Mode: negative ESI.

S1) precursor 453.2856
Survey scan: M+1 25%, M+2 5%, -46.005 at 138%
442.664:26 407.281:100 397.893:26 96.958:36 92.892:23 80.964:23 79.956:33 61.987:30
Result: The ion is C25H41O7-. Some main peaks are unassigned, so the spectrum may be mixed. Retention time: 259 s. Energy setting: 60.

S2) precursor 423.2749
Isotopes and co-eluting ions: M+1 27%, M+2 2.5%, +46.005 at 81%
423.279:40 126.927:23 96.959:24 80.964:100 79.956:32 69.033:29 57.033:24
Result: Best ion formula, uncertain: C24H39O6-. A better scan would help confirm this. Some main peaks are unassigned, so the spectrum may be mixed. Retention time: 261 s. Energy setting: 60.

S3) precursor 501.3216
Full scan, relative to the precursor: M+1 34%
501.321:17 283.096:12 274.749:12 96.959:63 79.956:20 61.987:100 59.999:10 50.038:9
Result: Best ion formula, uncertain: C30H45O6-. A better scan would help confirm this. Some main peaks are unassigned, so the spectrum may be mixed. Retention time: 268 s. Energy setting: 60.

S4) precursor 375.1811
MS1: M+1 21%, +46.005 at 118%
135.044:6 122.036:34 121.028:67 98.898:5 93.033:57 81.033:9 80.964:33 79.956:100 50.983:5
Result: Best ion formula, uncertain: C21H27O6-. Some main peaks are unassigned, so the spectrum may be mixed. Retention time: 275 s. Energy setting: 60.

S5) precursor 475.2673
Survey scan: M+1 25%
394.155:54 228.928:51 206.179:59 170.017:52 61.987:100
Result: The ion is C25H40NaO7-. Another ion of the same compound would help confirm this. Some main peaks are unassigned, so the spectrum may be mixed. Retention time: 277 s. Energy setting: 60.

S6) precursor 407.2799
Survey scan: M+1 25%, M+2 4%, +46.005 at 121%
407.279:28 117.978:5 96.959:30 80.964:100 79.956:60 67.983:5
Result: Best ion formula, uncertain: C24H39O5-. A better scan would help confirm this. Some main peaks are unassigned, so the spectrum may be mixed. Retention time: 283 s. Energy setting: 60.

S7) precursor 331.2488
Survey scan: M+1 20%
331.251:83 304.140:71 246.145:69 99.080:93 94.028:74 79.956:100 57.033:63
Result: Best ion formula, uncertain: C18H35O5-. A better scan would help confirm this. Retention time: 283 s. Energy setting: 60.

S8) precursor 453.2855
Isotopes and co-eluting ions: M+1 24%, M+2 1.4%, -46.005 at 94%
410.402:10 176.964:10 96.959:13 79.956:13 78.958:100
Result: Best ion formula, uncertain: C25H41O7-. Some main peaks are unassigned, so the spectrum may be mixed. Retention time: 285 s. Energy setting: 60.

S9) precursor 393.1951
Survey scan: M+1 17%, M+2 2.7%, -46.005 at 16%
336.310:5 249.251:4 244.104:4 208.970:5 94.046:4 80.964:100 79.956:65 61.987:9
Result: Best ion formula, uncertain: C18H33O7S-. Another ion of the same compound would help confirm this. Retention time: 285 s. Energy setting: 60.

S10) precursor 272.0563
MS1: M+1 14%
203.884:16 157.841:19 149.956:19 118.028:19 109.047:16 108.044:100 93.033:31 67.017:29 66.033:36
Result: C14H10NO5-; most likely C14H11NO5 as [M-H]-. No structure assigned. Retention time: 289 s. Energy setting: 60.

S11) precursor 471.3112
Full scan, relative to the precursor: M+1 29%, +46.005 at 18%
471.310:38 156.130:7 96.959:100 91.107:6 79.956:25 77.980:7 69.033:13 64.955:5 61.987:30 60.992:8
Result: Best ion formula, uncertain: C29H43O5-. Another ion of the same compound would help confirm this. Some main peaks are unassigned, so the spectrum may be mixed. Retention time: 292 s. Energy setting: 60.

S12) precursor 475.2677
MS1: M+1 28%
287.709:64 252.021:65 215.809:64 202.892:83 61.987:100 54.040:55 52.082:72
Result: Best ion formula, uncertain: C25H40NaO7-. Another ion of the same compound would help confirm this. Some main peaks are unassigned, so the spectrum may be mixed. Retention time: 294 s. Energy setting: 60.

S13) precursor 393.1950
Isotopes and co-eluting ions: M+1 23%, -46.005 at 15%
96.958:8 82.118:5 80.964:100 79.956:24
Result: Best ion formula, uncertain: C18H33O7S-. Another ion of the same compound would help confirm this. Some main peaks are unassigned, so the spectrum may be mixed. Retention time: 299 s. Energy setting: 60.

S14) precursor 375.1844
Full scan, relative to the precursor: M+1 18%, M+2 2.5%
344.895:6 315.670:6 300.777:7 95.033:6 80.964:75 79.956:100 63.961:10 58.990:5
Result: Best ion formula, uncertain: C18H31O6S-. A better scan would help confirm this. Some main peaks are unassigned, so the spectrum may be mixed. Retention time: 303 s. Energy setting: 60.

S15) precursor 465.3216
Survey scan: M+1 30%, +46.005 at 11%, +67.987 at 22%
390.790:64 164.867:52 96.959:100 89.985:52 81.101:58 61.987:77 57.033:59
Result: Best ion formula, uncertain: C27H45O6-. A better scan would help confirm this. Some main peaks are unassigned, so the spectrum may be mixed. Retention time: 305 s. Energy setting: 60.

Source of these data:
Organism or sample type: Rattus norvegicus
MS platform: Thermo Q Exactive Orbitrap
Time: 2 weeks
Treatment: Rhododendron molle extract
Dose: 0.315 g/kg body weight
Health: CCl4-induced liver fibrosis
Material: feces
Dataset: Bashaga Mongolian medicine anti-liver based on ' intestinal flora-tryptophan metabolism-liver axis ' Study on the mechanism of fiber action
